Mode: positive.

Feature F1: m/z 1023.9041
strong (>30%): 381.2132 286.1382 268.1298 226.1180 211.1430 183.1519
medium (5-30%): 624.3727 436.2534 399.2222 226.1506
No confident formula. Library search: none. RT 5.1 min.

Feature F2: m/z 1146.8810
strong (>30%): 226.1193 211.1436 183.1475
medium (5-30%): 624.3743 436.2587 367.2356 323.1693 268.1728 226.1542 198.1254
No confident formula. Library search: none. RT 5.1 min.

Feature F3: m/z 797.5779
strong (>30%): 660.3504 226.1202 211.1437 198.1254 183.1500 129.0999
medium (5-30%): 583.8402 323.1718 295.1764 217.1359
No confident formula. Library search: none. RT 5.0 min.

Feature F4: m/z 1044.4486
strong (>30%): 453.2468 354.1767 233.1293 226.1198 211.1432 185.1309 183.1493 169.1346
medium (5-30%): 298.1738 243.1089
No confident formula. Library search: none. RT 4.7 min.

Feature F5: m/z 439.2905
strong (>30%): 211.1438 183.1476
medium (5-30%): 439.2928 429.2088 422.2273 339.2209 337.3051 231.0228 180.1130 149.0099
Ion formula probably C22H39N4O5+. A better scan would help confirm this. RT 3.4 min.

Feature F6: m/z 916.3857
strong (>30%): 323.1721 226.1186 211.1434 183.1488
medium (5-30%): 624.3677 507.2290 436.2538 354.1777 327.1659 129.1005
No confident formula. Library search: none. RT 5.0 min.

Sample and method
Species: Homo sapiens
Instrument: maXis
Material: breast milk
Method: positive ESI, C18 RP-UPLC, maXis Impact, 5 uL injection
Extract: methanol-water (4:1)
Clinical group: healthy
Accession: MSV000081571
